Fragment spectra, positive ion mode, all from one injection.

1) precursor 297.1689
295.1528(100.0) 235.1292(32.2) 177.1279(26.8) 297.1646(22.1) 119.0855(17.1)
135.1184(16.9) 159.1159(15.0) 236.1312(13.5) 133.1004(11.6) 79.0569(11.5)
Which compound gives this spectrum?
Best ion formula, uncertain: C16H25O5+. This scan alone may not settle the call. RT = 3.2 min

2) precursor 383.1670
383.1674(100.0) [precursor] 381.1896(63.0) 323.1454(24.2) [C15H24NaO6+] 121.1004(23.7) [C9H13+] 321.1655(18.5) [C16H26NaO5+]
93.0691(9.5) [C7H9+] 122.1037(6.2) 322.1710(5.2) 161.1304(4.1) 79.0538(4.0) [C6H7+]
Annotation?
C17H28NaO8+; most likely C17H28O8 as [M+Na]+. No structure assigned. Likely class: Carboxylic acids and derivatives. RT = 3.3 min.
Chance of each structure for C17H28O8 [M+Na]+: 4,6,8-triacetyloxynonan-2-yl acetate, CC(=O)OC(C)CC(CC(CC(C)OC(C)=O)OC(C)=O)OC(C)=O: 25% | [5-acetyloxy-3,3-bis(2-acetyloxyethyl)pentyl] acetate, CC(=O)OCCC(CCOC(C)=O)(CCOC(C)=O)CCOC(C)=O: 23% | [(2R,3R,4R,5S)-3,4,5-triacetyloxynonan-2-yl] acetate, CCCCC(OC(C)=O)C(OC(C)=O)C(OC(C)=O)C(C)OC(C)=O: 8% | not listed: 44%

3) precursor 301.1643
121.1007(100.0) [C9H13+] 79.0538(26.0) [C6H7+] 93.0702(20.8) [C7H9+] 161.1314(20.5) [C12H17+] 133.1001(9.1) [C10H13+]
119.0852(8.5) [C9H11+] 179.1446(8.4) 91.0545(6.6) [C7H7+] 162.1342(6.1) 239.1621(5.3)
Identity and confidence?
C15H25O6+; most likely C15H24O6 as [M+H]+. No structure assigned. RT = 3.3 min

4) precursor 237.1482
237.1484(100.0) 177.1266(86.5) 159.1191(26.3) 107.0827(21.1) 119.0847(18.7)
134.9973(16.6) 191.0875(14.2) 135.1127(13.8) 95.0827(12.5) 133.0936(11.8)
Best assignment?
The ion is C14H21O3+. RT = 3.3 min

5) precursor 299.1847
121.1007(100.0) [C9H13+] 161.1329(45.9) [C12H17+] 79.0551(38.1) 95.0844(31.5) [C7H11+] 179.1416(28.1) [C12H19O+]
237.1488(28.0) [C14H21O3+] 93.0705(26.5) [C7H9+] 125.0932(26.3) 105.0673(16.9) 239.1671(16.5)
Best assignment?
Best ion formula, uncertain: C16H27O5+. RT = 3.3 min.
Chance of each structure for C16H26O5 [M+H]+: COC1OC(OC(C)=O)C23OCCC2C(C)CCC3C1C: 15% | not listed: 85%

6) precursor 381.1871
381.1870(100.0) [precursor] 321.1672(35.6) [C16H26NaO5+] 323.1465(17.7) 93.0690(13.3) [C7H9+] 319.1457(11.2)
119.0839(9.1) 133.1026(8.9) 121.1009(7.9) [C9H13+] 379.1702(7.6) 81.0711(6.9)
Best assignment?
Best ion formula, uncertain: C18H30NaO7+. RT = 3.4 min.
Chance of each structure for C18H30O7 [M+Na]+: Methyl 7alpha-acetoxydeacetylbotryoloate, COC(=O)C1C(C)CC(O)C2C(C)(C)C(OC(C)=O)C(C)(CO)C12O: 14% | not listed: 86%

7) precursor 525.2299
525.2289(100.0) [precursor] 241.1778(17.5) 465.2109(13.9) [C24H33O9+] 145.1015(10.7) [C11H13+] 119.0854(9.1) [C9H11+]
405.1889(8.9) 345.1647(7.6) [C18H26NaO5+] 133.0822(5.0) 523.2707(4.9) 129.0715(4.8)
What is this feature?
C24H38NaO11+; most likely C24H38O11 as [M+Na]+. No structure assigned. RT = 3.4 min

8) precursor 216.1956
216.1954(100.0) [precursor] 174.1848(93.3) [C10H24NO+] 156.1736(12.8) [C10H22N+] 198.1866(8.3) 175.1887(5.1)
95.0821(3.8) 124.0823(2.3) 153.0099(2.1) 111.9861(2.0) 109.0413(1.9)
Annotation?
The ion is C12H26NO2+. This scan alone may not settle the call. RT = 3.4 min

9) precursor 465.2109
465.2087(100.0) [precursor] 405.1903(21.5) [C22H29O7+] 147.1149(13.5) 119.0866(9.0) 407.2037(8.1)
145.0998(5.0) [C11H13+] 117.0699(3.8) [C9H9+] 406.1946(3.3) 105.0690(2.9) [C8H9+] 187.1478(2.8) [C14H19+]
Identity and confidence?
Best ion formula, uncertain: C22H34NaO9+. This scan alone may not settle the call. RT = 3.4 min

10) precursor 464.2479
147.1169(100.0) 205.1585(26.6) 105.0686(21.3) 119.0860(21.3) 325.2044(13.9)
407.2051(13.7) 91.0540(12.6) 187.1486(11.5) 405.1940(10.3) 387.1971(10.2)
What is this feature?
By mass alone: 147.1169 C11H15+, 119.0860 C9H11+, 91.0540 C7H7+. RT = 3.4 min

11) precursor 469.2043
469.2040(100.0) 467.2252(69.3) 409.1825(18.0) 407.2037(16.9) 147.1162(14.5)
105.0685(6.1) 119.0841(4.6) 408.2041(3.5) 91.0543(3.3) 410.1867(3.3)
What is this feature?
The ion is C21H34NaO10+. Another ion of the same compound would help confirm this. RT = 3.4 min

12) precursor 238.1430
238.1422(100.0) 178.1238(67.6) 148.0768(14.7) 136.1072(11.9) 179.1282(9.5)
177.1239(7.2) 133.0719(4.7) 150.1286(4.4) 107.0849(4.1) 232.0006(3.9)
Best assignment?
The ion is C13H20NO3+. This scan alone may not settle the call. RT = 3.4 min

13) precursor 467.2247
467.2249(100.0) [precursor] 147.1160(23.9) [C11H15+] 407.2057(18.3) [C22H31O7+] 409.1826(13.3) 465.2077(8.5)
143.0339(4.3) [C6H7O4+] 119.0866(4.2) 408.2105(4.2) 91.0530(4.1) [C7H7+] 405.1865(4.0) [C20H30NaO7+]
Which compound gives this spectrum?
Best ion formula, uncertain: C22H36NaO9+. RT = 3.5 min

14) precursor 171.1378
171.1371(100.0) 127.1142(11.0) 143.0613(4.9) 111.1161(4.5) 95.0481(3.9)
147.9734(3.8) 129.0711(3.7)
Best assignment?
C10H19O2+; most likely C10H18O2 as [M+H]+. No structure assigned. RT = 3.6 min

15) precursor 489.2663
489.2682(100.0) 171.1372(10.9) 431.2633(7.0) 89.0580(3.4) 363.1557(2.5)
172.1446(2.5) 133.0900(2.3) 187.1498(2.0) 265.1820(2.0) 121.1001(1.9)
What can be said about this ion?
Best ion formula, uncertain: C22H42NaO10+. RT = 3.6 min

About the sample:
Species: Homo sapiens
Mass spectrometer: maXis
Preparation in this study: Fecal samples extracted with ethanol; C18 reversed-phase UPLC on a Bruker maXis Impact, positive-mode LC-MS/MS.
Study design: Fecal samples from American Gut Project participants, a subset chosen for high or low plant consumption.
Material: feces
Extract: ethanol
Method: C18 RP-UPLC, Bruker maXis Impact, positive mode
Study: AGP high/low plant consumption subset
MassIVE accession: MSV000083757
